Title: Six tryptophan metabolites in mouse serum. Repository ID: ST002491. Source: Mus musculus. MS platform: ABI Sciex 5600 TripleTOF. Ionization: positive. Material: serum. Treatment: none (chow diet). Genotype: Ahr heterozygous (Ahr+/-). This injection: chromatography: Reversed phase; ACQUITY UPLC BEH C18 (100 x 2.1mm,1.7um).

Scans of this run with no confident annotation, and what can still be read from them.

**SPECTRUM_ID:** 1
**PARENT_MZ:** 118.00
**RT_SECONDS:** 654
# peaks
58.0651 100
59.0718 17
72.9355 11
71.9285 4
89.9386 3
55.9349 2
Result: Reads as inorganic or metal-containing ion. A better scan would help confirm this.

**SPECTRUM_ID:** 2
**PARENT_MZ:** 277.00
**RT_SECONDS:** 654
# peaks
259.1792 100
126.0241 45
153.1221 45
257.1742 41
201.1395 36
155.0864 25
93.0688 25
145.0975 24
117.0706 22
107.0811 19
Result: Reads as inorganic or metal-containing ion. A better scan would help confirm this.

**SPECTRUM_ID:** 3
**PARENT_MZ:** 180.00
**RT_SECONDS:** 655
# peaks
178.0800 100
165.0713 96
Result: Reads as inorganic or metal-containing ion. A better scan would help confirm this.

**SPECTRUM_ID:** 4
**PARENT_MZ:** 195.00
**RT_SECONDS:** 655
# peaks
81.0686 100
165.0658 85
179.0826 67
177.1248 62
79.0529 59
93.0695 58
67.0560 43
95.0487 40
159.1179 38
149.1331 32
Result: No formula scored well. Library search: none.

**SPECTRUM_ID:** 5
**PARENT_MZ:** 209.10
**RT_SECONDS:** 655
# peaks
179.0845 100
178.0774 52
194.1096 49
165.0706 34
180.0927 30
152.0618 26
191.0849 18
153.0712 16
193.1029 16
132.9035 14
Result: Reads as inorganic or metal-containing ion. A better scan would help confirm this.

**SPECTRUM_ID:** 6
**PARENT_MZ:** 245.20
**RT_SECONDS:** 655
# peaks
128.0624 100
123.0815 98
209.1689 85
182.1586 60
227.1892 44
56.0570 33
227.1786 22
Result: Reads as inorganic or metal-containing ion. A better scan would help confirm this.

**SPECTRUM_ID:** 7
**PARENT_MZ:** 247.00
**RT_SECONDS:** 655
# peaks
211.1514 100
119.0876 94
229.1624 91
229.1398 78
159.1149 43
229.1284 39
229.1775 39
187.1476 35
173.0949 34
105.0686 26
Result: Reads as inorganic or metal-containing ion. A better scan would help confirm this.

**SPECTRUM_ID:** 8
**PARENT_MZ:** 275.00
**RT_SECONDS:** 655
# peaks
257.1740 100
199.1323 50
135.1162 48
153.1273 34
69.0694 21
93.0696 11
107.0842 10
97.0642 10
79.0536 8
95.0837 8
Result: By mass alone: 69.0694 C5H9+. No formula scored well. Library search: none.

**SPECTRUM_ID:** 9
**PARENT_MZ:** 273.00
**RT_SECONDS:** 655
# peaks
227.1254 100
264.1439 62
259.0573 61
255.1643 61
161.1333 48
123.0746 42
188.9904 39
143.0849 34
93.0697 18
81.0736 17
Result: No formula scored well. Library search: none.

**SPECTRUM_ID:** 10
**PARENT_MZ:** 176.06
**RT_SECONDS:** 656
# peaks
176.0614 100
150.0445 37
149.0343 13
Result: Reads as inorganic or metal-containing ion. A better scan would help confirm this.

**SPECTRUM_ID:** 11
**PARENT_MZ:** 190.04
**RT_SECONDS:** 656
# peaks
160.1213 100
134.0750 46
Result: Reads as inorganic or metal-containing ion. A better scan would help confirm this.

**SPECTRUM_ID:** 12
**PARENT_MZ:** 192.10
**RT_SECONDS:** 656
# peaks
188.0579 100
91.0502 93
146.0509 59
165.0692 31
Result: Reads as inorganic or metal-containing ion. A better scan would help confirm this.

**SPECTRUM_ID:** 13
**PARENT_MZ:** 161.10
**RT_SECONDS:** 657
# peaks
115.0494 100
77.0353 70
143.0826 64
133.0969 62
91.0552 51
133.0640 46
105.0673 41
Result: Reads as inorganic or metal-containing ion. A better scan would help confirm this.

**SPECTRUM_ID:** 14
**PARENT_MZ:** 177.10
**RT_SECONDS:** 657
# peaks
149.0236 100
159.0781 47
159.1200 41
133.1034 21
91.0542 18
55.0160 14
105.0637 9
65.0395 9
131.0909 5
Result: Reads as inorganic or metal-containing ion. A better scan would help confirm this.

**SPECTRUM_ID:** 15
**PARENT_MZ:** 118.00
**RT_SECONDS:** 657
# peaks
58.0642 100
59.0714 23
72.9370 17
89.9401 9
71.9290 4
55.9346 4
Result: Reads as inorganic or metal-containing ion. A better scan would help confirm this.
